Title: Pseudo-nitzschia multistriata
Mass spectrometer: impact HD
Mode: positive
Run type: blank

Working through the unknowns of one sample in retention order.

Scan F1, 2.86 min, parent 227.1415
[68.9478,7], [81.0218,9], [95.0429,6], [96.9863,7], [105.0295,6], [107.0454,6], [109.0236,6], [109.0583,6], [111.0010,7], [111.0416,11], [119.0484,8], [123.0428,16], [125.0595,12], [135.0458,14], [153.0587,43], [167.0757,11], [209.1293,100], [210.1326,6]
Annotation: Precursor loses H2O to 209.1293.

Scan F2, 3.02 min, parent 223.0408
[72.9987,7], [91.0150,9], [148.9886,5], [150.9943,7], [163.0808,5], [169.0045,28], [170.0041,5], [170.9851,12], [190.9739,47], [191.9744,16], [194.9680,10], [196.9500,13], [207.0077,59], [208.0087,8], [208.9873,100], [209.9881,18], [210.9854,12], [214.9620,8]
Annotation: Reads as inorganic or metal-containing ion.

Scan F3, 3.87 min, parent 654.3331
[147.0841,3], [239.0268,1], [295.0940,1], [337.0099,11], [338.0140,2], [393.0763,19], [394.0807,4], [449.1424,1], [469.1118,5], [525.1764,26], [526.1801,7], [527.1793,1], [581.2413,100] [C29H43O8P2+ loss of C4H11N], [582.2449,35], [583.2476,7], [637.3054,55] [C33H51O8P2+ loss of NH3], [638.3090,22], [639.3128,4]
Annotation: Ion formula probably C33H54NO8P2+. The call may need more than this one scan.
Chance of each structure for C33H50O8P2 [M+NH4]+: CC(C)(C)c1ccc(OP2(=O)OCC3(CO2)COP(=O)(Oc2ccc(C(C)(C)C)cc2C(C)(C)C)OC3)c(C(C)(C)C)c1 34%; not listed 66%

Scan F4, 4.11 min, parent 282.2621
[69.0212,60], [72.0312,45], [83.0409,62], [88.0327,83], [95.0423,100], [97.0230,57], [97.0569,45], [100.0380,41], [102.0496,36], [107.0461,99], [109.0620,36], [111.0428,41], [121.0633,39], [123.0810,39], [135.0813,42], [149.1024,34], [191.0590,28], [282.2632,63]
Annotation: No annotation.

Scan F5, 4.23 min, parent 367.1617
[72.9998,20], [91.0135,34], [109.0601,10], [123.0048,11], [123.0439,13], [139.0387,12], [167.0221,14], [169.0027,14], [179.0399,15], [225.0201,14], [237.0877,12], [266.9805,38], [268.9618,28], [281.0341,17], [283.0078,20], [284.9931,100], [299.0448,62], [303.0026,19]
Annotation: No confident match or formula.

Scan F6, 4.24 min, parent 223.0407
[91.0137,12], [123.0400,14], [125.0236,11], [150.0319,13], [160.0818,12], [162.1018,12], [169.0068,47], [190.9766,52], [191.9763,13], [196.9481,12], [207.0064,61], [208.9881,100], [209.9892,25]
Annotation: Reads as inorganic or metal-containing ion.

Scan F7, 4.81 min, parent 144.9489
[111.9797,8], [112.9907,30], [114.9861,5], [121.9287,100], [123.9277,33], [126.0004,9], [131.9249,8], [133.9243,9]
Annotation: Reads as inorganic or metal-containing ion.

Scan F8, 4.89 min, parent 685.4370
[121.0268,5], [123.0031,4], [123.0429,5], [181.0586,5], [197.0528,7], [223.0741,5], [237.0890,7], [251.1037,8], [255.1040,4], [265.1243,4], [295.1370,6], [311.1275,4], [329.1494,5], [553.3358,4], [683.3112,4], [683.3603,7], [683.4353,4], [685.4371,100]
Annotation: The ion is C42H63NaO4P+. This ion alone may not settle the call.
